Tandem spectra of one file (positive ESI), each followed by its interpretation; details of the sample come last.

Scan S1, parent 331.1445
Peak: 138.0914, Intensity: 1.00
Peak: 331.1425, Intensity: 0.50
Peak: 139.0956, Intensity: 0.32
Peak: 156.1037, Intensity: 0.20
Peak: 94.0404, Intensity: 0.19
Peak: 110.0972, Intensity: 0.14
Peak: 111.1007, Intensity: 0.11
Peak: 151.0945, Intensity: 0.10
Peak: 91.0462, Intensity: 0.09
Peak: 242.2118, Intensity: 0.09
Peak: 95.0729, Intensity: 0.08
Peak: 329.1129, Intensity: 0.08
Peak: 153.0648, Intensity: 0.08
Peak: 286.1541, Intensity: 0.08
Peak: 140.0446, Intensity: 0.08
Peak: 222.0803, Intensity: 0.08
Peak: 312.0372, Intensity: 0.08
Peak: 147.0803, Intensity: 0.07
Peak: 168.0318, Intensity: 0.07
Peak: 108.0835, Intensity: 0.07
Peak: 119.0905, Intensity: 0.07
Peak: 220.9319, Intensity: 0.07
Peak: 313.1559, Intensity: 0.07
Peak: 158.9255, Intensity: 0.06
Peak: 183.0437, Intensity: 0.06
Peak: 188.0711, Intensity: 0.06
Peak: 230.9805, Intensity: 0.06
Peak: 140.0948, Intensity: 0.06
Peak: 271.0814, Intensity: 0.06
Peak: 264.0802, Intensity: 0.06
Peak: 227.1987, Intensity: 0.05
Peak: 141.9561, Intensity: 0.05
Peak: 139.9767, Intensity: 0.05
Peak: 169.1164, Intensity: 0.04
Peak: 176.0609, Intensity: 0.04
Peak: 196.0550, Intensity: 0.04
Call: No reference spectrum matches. No formula scored well. Low-mass fragments fit 110.0972 C7H12N+, 94.0404 C4H4N3+. tR 0.5 min.

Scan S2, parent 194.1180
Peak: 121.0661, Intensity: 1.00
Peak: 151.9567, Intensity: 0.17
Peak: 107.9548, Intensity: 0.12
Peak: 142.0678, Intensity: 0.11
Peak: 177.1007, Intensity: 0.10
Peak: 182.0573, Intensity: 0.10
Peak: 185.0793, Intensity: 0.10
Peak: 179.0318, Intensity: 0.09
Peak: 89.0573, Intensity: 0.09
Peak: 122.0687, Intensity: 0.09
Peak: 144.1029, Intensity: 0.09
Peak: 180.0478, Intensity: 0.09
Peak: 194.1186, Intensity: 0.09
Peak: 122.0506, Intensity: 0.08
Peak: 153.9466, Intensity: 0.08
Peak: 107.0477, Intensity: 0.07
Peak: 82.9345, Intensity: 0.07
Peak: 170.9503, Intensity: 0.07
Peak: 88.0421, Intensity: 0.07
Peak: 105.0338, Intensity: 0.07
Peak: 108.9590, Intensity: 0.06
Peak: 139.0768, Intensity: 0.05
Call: Ion formula C11H16NO2+; adduct and structure open. A better scan would help confirm this. tR 0.6 min.
Peak formulas, by exact mass: 105.0338 = C7H5O+ loss of C4H11NO; 121.0661 = C8H9O+ loss of C3H7NO; 144.1029 = C7H14NO2+ loss of C4H2; 194.1186 = C11H16NO2+ precursor

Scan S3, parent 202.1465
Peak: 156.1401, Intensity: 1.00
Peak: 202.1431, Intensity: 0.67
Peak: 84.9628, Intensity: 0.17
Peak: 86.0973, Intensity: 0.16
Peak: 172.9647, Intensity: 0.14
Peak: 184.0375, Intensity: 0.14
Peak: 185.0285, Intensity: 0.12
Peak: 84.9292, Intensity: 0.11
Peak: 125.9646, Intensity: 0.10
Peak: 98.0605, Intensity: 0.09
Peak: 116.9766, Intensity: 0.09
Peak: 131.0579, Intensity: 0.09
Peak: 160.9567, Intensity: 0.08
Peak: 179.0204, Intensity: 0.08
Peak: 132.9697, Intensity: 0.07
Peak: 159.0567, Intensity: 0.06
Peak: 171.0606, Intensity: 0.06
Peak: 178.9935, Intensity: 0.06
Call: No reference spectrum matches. No formula scored well. Low-mass fragments fit 86.0973 C5H12N+. tR 0.6 min.

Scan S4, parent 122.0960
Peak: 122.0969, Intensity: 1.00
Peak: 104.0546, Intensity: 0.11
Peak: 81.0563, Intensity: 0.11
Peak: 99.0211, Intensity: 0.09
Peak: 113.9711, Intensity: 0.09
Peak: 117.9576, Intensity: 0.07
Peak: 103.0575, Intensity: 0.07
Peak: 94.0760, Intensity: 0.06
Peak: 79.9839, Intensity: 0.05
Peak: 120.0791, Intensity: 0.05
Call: Ion formula C8H12N+; adduct and structure open. A better scan would help confirm this. tR 0.8 min.

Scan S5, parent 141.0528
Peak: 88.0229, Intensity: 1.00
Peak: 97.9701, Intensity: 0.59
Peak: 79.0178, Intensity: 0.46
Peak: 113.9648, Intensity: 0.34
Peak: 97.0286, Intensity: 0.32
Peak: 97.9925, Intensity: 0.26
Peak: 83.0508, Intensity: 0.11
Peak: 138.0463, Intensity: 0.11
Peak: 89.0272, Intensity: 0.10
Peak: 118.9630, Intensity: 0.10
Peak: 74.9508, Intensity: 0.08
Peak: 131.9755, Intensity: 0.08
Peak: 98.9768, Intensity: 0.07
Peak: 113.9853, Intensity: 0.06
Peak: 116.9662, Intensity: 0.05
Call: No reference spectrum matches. No formula scored well. Low-mass fragments fit 97.0286 C5H5O2+, 79.0178 C5H3O+. tR 1.0 min.

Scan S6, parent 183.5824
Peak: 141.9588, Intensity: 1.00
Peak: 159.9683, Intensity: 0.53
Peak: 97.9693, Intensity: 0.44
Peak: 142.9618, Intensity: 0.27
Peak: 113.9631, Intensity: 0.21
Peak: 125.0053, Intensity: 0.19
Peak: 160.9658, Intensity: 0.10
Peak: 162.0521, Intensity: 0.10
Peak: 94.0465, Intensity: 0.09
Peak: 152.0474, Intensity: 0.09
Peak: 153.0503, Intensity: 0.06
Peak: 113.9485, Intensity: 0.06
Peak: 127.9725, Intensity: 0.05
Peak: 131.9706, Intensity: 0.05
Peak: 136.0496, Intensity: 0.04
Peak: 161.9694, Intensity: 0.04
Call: Reads as inorganic or metal-containing ion. tR 1.1 min.

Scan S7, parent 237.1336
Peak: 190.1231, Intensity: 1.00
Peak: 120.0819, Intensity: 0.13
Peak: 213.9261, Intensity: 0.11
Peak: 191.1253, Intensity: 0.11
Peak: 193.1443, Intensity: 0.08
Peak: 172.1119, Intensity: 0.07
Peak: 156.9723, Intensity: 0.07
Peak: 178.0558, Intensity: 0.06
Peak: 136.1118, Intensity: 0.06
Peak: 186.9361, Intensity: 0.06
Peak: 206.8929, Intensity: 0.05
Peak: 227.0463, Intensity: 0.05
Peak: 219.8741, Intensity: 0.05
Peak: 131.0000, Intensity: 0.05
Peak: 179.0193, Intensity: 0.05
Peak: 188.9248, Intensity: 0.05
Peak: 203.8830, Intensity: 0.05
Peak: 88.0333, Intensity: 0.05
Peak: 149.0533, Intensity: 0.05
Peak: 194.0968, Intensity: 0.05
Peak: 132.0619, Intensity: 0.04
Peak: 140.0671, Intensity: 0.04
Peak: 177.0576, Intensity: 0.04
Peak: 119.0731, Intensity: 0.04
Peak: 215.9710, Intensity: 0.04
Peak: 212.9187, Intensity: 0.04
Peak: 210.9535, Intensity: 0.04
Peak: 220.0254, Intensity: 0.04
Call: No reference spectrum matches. No formula scored well. Low-mass fragments fit 136.1118 C9H14N+. tR 1.6 min.

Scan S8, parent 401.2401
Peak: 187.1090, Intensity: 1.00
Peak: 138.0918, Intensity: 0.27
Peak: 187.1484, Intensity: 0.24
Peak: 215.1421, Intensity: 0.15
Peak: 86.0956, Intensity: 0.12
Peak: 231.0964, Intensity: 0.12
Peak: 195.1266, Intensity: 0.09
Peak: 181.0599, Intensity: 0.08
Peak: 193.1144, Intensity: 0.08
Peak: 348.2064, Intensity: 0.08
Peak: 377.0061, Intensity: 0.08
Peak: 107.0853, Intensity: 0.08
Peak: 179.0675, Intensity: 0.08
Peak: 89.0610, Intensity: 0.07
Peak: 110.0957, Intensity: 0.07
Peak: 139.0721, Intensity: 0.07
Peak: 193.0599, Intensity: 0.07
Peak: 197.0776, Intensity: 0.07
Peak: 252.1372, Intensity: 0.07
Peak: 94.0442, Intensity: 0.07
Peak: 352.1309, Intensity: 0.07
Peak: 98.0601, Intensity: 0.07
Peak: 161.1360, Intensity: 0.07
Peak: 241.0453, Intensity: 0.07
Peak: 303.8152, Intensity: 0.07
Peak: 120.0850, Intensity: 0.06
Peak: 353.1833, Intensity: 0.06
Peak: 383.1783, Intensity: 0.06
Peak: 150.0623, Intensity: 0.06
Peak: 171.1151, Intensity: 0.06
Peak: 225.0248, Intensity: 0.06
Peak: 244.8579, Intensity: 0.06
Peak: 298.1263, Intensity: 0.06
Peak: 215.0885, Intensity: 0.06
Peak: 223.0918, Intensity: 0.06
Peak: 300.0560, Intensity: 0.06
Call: Ion formula probably C18H33N4O6+. tR 2.1 min.
Peak formulas, by exact mass: 98.0601 = C5H8NO+; 107.0853 = C8H11+; 138.0918 = C8H12NO+; 139.0721 = C3H11N2O4+; 179.0675 = C5H11N2O5+; 187.1090 = C8H15N2O3+; 187.1484 = C14H19+; 197.0776 = C5H13N2O6+; 215.1421 = C13H17N3+•; 353.1833 = C16H25N4O5+ loss of C2H8O

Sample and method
Species: Homo sapiens
Mass spectrometer: maXis impact HD
Sample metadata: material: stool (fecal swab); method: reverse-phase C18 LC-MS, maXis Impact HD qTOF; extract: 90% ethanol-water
Dataset: American Gut Phase 1 - Metabolomics
